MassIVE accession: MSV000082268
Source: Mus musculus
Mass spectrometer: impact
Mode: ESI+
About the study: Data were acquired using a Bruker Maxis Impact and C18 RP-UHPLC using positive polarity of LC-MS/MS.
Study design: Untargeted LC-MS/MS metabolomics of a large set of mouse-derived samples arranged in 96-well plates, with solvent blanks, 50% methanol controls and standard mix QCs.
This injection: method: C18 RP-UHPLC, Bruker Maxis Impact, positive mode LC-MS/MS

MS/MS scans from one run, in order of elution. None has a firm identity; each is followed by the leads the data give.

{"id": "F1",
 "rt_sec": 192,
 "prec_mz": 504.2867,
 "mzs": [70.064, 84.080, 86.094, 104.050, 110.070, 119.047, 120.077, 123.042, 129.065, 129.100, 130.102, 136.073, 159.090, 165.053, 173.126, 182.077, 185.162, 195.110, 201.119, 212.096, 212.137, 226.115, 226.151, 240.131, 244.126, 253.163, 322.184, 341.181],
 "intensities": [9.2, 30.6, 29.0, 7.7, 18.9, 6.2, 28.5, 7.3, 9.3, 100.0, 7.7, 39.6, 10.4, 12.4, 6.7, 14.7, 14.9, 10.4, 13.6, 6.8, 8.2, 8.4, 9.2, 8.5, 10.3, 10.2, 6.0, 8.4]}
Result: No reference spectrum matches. Formula: undetermined. Fragments with one fitting formula: 104.050 C7H6N+, 84.080 C5H10N+, 70.064 C4H8N+. Commonly read as 84.080 (lysine or pipecolate immonium), though other structures fit.

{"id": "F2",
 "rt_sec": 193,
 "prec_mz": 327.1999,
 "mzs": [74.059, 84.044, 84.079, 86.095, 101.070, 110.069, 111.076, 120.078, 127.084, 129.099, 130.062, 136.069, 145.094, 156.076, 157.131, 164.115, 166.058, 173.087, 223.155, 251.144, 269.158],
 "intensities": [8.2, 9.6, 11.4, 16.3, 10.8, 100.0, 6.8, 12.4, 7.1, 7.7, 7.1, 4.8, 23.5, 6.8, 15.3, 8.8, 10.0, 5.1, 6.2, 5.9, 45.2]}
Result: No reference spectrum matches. Formula: undetermined. Fragments with one fitting formula: 101.070 C4H9N2O+, 84.044 C4H6NO+.

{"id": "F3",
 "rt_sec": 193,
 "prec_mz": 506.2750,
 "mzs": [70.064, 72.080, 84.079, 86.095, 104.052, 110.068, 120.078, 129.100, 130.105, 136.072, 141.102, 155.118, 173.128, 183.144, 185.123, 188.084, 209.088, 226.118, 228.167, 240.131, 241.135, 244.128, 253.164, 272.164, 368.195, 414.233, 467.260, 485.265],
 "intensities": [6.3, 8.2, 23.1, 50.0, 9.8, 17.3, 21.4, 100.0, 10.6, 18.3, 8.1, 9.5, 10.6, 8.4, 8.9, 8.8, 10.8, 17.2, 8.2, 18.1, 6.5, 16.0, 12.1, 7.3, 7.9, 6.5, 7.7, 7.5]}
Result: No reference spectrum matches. Formula: undetermined. Fragments with one fitting formula: 86.095 C5H12N+, 84.079 C5H10N+, 72.080 C4H10N+. Commonly read as 86.095 (leucine or isoleucine immonium), 84.079 (lysine or pipecolate immonium), though other structures fit.

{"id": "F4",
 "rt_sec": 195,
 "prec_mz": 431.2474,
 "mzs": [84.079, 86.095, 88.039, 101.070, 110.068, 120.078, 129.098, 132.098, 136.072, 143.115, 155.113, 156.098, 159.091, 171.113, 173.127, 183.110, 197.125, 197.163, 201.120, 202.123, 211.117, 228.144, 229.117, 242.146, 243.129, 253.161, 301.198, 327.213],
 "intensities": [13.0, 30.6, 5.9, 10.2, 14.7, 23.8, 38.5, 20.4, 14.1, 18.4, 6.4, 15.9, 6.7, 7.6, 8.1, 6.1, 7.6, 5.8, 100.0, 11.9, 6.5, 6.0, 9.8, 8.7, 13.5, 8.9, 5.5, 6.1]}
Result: Ion formula probably C19H35N4O7+. The call may need more than this one scan.

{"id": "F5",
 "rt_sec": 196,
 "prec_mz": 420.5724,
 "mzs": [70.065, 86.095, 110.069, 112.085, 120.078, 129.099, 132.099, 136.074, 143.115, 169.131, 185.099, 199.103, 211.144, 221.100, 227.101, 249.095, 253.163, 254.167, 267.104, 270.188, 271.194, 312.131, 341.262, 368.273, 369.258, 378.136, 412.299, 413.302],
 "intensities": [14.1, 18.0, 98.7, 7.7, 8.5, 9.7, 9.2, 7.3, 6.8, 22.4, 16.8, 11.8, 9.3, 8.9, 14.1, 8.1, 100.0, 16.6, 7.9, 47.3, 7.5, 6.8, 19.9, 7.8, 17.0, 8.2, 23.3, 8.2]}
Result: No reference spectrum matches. Formula: undetermined. Fragments with one fitting formula: 86.095 C5H12N+, 70.065 C4H8N+. Commonly read as 86.095 (leucine or isoleucine immonium), though other structures fit.

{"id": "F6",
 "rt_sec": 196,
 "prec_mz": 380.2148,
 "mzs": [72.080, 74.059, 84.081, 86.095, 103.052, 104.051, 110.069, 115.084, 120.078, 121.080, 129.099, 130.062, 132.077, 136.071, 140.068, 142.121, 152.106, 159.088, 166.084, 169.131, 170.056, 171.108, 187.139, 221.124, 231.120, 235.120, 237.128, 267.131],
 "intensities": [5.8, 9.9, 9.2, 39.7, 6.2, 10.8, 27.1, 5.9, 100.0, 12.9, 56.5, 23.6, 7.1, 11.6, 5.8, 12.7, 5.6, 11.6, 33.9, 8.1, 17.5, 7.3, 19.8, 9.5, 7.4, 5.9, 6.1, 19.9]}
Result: Tentatively Thr-Leu-Phe, CC(C)CC(NC(=O)C(N)C(C)O)C(=O)NC(Cc1ccccc1)C(=O)O or a related isomer (C19H29N3O5, [M+H]+). This scan alone may not settle the call. Confidence 0.50.
Ranked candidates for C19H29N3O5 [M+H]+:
Thr-Leu-Phe, CC(C)CC(NC(=O)C(N)C(C)O)C(=O)NC(Cc1ccccc1)C(=O)O, p=8%
Thr-Phe-Leu, CC(C)CC(NC(=O)C(Cc1ccccc1)NC(=O)C(N)C(C)O)C(=O)O, p=5%
Thr-Phe-Ile, CCC(C)C(NC(=O)C(Cc1ccccc1)NC(=O)C(N)C(C)O)C(=O)O, p=4%
Thr-Ile-Phe, CCC(C)C(NC(=O)C(N)C(C)O)C(=O)NC(Cc1ccccc1)C(=O)O, p=3%
something else, p=80%
Fragment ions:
72.080 C4H10N+
74.059 C3H8NO+
84.081 C5H10N+
86.095 C5H12N+
132.077 C4H10N3O2+
152.106 C9H14NO+
170.056 C6H8N3O3+
237.128 C17H17O+
267.131 C13H19N2O4+

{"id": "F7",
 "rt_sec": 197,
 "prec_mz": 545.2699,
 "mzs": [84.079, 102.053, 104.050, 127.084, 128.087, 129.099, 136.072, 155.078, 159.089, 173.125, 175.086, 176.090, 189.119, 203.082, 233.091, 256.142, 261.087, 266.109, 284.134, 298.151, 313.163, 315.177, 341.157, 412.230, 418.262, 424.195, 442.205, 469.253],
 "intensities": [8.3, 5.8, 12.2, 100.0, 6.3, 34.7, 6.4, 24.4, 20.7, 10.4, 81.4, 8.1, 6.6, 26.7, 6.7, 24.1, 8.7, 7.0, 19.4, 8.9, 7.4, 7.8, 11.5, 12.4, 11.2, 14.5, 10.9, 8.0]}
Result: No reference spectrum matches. Formula: undetermined. Fragments with one fitting formula: 104.050 C7H6N+, 84.079 C5H10N+.

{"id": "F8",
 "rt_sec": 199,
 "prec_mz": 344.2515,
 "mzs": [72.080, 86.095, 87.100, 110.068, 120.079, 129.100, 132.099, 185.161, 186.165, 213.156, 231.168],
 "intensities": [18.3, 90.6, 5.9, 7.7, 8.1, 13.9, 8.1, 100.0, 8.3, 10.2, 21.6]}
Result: Ion formula probably C17H34N3O4+. This scan alone may not settle the call. Some main peaks are unassigned, so the spectrum may be mixed.

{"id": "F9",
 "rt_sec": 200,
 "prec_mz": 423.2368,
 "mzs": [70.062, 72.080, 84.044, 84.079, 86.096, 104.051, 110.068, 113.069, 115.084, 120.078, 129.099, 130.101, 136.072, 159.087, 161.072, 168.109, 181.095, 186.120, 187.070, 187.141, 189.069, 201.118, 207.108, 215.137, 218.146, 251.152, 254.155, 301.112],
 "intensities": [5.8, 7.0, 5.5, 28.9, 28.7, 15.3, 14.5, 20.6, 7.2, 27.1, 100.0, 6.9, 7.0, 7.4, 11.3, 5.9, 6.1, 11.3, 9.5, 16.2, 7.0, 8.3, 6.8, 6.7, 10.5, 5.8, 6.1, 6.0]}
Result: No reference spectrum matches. Formula: undetermined. Fragments with one fitting formula: 86.096 C5H12N+, 72.080 C4H10N+. Commonly read as 86.096 (leucine or isoleucine immonium), though other structures fit.

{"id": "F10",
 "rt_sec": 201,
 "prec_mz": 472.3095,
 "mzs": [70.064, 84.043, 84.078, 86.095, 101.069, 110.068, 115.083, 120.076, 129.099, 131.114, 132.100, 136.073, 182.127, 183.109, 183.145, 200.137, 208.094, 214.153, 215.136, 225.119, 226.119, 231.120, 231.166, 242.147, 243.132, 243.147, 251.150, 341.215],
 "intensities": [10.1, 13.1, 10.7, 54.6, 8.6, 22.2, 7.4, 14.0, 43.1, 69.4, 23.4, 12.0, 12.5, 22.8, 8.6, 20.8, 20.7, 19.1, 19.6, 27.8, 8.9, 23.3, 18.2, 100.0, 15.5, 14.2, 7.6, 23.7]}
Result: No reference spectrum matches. Formula: undetermined. Fragments with one fitting formula: 70.064 C4H8N+.

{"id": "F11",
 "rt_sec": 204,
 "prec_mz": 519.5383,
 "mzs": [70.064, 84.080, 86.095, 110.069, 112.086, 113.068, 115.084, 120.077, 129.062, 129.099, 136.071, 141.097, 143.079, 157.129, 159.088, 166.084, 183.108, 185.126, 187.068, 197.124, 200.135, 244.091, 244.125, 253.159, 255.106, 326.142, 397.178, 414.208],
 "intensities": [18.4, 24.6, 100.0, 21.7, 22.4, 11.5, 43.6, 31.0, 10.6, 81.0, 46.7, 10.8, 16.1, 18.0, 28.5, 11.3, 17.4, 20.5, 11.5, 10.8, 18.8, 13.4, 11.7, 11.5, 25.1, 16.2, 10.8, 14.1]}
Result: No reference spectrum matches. Formula: undetermined. Fragments with one fitting formula: 86.095 C5H12N+, 84.080 C5H10N+, 70.064 C4H8N+. Commonly read as 86.095 (leucine or isoleucine immonium), 84.080 (lysine or pipecolate immonium), 70.064 (proline immonium), though other structures fit.

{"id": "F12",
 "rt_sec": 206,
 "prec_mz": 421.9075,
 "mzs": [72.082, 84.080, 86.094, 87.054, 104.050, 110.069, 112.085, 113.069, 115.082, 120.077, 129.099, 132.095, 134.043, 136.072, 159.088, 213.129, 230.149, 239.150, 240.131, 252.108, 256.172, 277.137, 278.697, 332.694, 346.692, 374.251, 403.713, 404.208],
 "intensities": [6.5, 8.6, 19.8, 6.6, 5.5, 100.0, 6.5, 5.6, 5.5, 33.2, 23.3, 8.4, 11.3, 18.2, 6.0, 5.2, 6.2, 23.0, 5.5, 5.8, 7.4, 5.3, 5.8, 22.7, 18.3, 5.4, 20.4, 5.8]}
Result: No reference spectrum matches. Formula: undetermined. Fragments with one fitting formula: 104.050 C7H6N+, 87.054 C3H7N2O+, 84.080 C5H10N+, 72.082 C4H10N+.

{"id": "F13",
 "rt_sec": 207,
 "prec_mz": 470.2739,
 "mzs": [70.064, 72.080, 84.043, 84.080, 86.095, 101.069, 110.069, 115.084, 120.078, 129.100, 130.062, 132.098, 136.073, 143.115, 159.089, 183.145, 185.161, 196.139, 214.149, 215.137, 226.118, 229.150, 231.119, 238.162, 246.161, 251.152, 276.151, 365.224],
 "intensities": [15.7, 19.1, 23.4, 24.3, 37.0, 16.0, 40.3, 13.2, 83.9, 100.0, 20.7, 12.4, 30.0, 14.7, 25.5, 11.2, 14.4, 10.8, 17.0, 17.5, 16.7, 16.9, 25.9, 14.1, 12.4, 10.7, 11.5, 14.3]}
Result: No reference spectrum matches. Formula: undetermined. Fragments with one fitting formula: 84.080 C5H10N+, 72.080 C4H10N+, 70.064 C4H8N+. Commonly read as 84.080 (lysine or pipecolate immonium), 70.064 (proline immonium), though other structures fit.

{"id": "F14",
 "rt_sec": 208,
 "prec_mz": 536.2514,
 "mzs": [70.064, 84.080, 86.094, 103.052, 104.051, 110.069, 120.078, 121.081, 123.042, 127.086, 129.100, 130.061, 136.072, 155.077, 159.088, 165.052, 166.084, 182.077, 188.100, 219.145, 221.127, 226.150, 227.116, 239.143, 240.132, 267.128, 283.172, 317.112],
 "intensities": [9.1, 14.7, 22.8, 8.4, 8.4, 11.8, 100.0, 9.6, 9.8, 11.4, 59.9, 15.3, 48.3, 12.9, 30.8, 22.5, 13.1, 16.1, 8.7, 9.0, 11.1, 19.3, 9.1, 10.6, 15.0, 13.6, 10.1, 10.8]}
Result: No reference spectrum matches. Formula: undetermined. Fragments with one fitting formula: 84.080 C5H10N+, 70.064 C4H8N+.

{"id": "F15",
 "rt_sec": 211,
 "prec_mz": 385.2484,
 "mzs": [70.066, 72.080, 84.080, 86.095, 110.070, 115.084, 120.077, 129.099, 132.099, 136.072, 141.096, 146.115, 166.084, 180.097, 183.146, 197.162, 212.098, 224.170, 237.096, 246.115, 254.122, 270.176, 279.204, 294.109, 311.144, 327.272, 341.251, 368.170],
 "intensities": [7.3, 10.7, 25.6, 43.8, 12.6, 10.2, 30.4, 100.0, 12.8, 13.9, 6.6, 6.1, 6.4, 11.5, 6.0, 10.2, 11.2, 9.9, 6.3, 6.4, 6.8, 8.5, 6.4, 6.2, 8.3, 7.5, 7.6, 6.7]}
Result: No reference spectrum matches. Formula: undetermined. Fragments with one fitting formula: 86.095 C5H12N+, 84.080 C5H10N+, 72.080 C4H10N+, 70.066 C4H8N+. Commonly read as 86.095 (leucine or isoleucine immonium), 84.080 (lysine or pipecolate immonium), though other structures fit.

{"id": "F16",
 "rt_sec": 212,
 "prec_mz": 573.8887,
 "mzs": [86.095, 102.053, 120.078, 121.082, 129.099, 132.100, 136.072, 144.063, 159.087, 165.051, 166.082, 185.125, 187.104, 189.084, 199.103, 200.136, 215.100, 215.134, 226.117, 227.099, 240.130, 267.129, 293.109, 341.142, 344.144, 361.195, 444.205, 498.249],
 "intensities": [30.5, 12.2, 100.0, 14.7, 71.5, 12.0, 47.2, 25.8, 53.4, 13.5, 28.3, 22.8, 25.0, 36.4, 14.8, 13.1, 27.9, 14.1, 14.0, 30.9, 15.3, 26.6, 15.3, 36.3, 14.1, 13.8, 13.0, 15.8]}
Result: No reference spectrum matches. Formula: undetermined.

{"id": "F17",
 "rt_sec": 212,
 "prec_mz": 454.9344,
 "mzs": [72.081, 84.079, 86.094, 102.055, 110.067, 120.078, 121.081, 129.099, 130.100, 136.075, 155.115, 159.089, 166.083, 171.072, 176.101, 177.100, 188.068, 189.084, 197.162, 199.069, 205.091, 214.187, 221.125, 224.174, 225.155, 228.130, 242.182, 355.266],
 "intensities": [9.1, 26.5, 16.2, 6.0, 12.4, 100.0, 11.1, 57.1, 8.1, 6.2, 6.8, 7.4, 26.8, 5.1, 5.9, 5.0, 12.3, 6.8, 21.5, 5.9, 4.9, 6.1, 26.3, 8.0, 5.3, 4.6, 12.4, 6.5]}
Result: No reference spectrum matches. Formula: undetermined. Fragments with one fitting formula: 102.055 C4H8NO2+, 72.081 C4H10N+.

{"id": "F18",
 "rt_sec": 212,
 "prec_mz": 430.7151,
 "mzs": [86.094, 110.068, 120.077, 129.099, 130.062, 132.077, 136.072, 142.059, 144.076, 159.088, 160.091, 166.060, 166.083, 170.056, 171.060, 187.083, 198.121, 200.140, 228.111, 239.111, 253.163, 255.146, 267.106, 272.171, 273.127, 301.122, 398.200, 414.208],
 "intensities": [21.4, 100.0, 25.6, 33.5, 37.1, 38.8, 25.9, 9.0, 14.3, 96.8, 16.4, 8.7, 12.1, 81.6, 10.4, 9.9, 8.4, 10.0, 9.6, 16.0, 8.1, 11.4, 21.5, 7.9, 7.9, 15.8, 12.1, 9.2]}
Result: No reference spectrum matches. Formula: undetermined.

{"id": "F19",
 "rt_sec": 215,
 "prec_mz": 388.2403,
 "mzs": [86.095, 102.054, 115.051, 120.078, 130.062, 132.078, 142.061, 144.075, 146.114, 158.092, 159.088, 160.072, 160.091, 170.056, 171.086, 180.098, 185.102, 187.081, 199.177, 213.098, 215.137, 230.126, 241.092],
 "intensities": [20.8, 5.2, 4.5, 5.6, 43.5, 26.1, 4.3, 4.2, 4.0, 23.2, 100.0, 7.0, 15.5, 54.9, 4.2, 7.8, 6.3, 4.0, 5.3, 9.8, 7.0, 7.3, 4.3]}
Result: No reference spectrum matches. Formula: undetermined. Fragments with one fitting formula: 102.054 C4H8NO2+, 86.095 C5H12N+. Commonly read as 86.095 (leucine or isoleucine immonium), though other structures fit.
